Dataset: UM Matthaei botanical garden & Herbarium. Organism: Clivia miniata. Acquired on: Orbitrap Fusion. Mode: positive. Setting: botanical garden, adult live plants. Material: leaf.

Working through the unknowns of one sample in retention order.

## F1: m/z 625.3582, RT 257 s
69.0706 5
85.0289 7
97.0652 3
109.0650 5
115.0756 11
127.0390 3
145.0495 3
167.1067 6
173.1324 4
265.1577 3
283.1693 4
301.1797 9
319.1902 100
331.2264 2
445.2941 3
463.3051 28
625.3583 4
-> Losses from the precursor: C6H10O5 to 463.3051. Main product ions: 463.3051 C27H43O6+, 319.1902 C19H27O4+. Likely formula C33H52O11 ([M+H]+, ion C33H53O11+). Class: Steroids and steroid derivatives. (p = 0.86)

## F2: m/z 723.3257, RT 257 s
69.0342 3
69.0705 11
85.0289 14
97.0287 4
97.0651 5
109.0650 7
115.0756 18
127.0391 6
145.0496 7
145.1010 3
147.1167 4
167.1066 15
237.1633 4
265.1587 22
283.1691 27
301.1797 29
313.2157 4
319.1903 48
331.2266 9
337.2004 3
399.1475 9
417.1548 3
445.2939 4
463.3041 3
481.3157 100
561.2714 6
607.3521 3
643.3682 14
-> Losses from the precursor: SO3 to 643.3682. Peaks explained: 319.1903 C19H27O4+, 301.1797 C19H25O3+, 283.1691 C19H23O2+, 265.1587 C19H21O+, 167.1066 C10H15O2+, 115.0756 C6H11O2+. Likely formula C33H54O15S ([M+H]+, ion C33H55O15S+). Class: Steroids and steroid derivatives. (p = 0.82)

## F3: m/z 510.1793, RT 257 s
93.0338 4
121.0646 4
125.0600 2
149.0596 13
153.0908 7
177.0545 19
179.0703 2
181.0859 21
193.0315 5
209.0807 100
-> Best ion formula, uncertain: C24H32NO9S+. This scan alone may not settle the call. (p = 0.77)

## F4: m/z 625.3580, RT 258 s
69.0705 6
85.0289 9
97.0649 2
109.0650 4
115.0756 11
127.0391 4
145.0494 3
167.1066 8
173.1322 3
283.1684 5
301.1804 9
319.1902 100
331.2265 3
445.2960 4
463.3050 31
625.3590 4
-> Losses from the precursor: C6H10O5 to 463.3050. Fragment formulas: 463.3050 C27H43O6+, 319.1902 C19H27O4+. Likely formula C33H52O11 ([M+H]+, ion C33H53O11+). (p = 0.86)

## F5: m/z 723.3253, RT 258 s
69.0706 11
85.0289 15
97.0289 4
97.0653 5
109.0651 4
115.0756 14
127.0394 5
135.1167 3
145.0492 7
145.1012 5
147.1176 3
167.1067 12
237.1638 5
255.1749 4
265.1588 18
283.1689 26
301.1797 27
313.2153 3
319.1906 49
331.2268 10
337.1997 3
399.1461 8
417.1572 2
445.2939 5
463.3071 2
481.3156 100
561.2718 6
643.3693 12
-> Losses from the precursor: SO3 to 643.3693. Peaks explained: 319.1906 C19H27O4+, 301.1797 C19H25O3+, 283.1689 C19H23O2+, 265.1588 C19H21O+. Likely formula C33H54O15S ([M+H]+, ion C33H55O15S+). Class: Steroids and steroid derivatives. (p = 0.82)

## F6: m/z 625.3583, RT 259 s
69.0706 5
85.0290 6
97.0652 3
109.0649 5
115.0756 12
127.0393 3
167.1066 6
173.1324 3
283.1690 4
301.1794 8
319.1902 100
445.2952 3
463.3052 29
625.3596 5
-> Losses from the precursor: C6H10O5 to 463.3052. Fragment formulas: 463.3052 C27H43O6+, 319.1902 C19H27O4+, 115.0756 C6H11O2+. Likely formula C33H52O11 ([M+H]+, ion C33H53O11+). Class: Steroids and steroid derivatives. (p = 0.86)

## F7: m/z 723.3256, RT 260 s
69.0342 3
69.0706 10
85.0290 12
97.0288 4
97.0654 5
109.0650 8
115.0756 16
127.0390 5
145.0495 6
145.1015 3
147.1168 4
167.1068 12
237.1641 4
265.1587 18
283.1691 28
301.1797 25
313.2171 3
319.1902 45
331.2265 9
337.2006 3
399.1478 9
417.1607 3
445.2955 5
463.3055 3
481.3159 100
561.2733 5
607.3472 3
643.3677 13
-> Losses from the precursor: SO3 to 643.3677. Fragments: 319.1902 C19H27O4+, 283.1691 C19H23O2+. Likely formula C33H54O15S ([M+H]+, ion C33H55O15S+). (p = 0.82)

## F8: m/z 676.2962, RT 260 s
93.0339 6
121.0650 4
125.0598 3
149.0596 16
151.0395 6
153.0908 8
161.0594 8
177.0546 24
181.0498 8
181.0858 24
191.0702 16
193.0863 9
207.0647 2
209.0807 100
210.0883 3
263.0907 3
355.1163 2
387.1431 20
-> Peaks explained: 387.1431 C21H23O7+, 209.0807 C11H13O4+, 181.0858 C10H13O3+, 177.0546 C10H9O3+. Likely formula C34H42O13 ([M+NH4]+, ion C34H46NO13+). (p = 0.80)

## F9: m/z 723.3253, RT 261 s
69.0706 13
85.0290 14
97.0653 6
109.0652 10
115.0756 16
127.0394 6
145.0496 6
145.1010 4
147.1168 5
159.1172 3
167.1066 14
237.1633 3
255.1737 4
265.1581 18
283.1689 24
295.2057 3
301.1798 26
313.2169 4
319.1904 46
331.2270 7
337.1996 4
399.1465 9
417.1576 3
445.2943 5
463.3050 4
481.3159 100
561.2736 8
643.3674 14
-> Losses from the precursor: SO3 to 643.3674. Main product ions: 319.1904 C19H27O4+, 301.1798 C19H25O3+, 283.1689 C19H23O2+, 265.1581 C19H21O+. Likely formula C33H54O15S ([M+H]+, ion C33H55O15S+). (p = 0.82)

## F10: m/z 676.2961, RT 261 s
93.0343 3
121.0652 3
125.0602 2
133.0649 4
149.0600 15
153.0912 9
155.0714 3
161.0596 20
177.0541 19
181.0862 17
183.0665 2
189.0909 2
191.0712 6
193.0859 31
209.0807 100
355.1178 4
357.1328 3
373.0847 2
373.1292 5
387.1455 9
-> Fragment formulas: 209.0807 C11H13O4+, 193.0859 C11H13O3+, 181.0862 C10H13O3+, 177.0541 C10H9O3+, 161.0596 C10H9O2+, 149.0600 C9H9O2+. Likely formula C34H42O13 ([M+NH4]+, ion C34H46NO13+). (p = 0.79)

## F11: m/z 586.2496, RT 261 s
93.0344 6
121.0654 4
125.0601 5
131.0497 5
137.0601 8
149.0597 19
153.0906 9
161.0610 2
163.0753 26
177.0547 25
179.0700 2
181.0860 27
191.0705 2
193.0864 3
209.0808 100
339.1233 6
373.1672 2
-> Fragments: 209.0808 C11H13O4+, 181.0860 C10H13O3+. [M+NH4]+ of C27H36O13; a weak lead is Citrusin B, COc1cc(C(O)C(CO)Oc2c(OC)cc(C=CCO)cc2OC)ccc1OC1OC(CO)C(O)C(O)C1O or something close to it. (p = 0.52).
Ranked candidates for C27H36O13 [M+NH4]+: Citrusin B, COc1cc(C(O)C(CO)Oc2c(OC)cc(C=CCO)cc2OC)ccc1OC1OC(CO)C(O)C(O)C1O: 0.30; Guaiacylglycerol beta-sinapyl ether 7-O-glucoside, COc1cc(C(OC2OC(CO)C(O)C(O)C2O)C(CO)Oc2c(OC)cc(C=CCO)cc2OC)ccc1O: 0.11; COc1cc(C(O)C(CO)Oc2c(OC)cc(C=CCOC3OC(CO)C(O)C(O)C3O)cc2OC)ccc1O: 0.03; not listed: 0.56

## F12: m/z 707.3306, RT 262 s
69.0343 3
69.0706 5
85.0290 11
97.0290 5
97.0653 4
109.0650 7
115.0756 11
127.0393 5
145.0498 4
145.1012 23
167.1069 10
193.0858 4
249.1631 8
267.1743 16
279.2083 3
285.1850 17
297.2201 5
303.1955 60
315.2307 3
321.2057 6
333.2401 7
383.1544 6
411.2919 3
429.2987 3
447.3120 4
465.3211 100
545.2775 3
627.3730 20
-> Losses from the precursor: SO3 to 627.3730. Best ion formula, uncertain: C33H55O14S+. This ion alone may not settle the call. (p = 0.63)

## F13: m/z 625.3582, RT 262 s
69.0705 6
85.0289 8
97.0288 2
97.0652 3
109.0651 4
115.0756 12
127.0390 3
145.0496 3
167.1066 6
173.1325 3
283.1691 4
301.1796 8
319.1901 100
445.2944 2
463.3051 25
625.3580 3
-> Losses from the precursor: C6H10O5 to 463.3051. Main product ions: 463.3051 C27H43O6+, 319.1901 C19H27O4+. Likely formula C33H52O11 ([M+H]+, ion C33H53O11+). (p = 0.86)

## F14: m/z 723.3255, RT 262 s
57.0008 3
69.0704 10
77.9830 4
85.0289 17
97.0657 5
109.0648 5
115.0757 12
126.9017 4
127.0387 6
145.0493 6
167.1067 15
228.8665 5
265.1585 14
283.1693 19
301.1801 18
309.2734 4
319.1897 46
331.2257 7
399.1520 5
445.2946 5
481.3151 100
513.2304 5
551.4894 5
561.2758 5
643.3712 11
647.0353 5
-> Losses from the precursor: SO3 to 643.3712. Assigned ions: 319.1897 C19H27O4+, 301.1801 C19H25O3+, 283.1693 C19H23O2+, 265.1585 C19H21O+, 167.1067 C10H15O2+, 85.0289 C4H5O2+. Likely formula C33H54O15S ([M+H]+, ion C33H55O15S+). (p = 0.81)

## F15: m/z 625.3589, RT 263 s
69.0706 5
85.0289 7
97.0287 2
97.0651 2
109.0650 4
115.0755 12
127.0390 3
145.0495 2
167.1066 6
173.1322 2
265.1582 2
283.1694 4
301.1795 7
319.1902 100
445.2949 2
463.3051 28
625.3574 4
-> Losses from the precursor: C6H10O5 to 463.3051. Peaks explained: 463.3051 C27H43O6+, 319.1902 C19H27O4+, 301.1795 C19H25O3+, 167.1066 C10H15O2+, 115.0755 C6H11O2+, 85.0289 C4H5O2+. Likely formula C33H52O11 ([M+H]+, ion C33H53O11+). (p = 0.86)
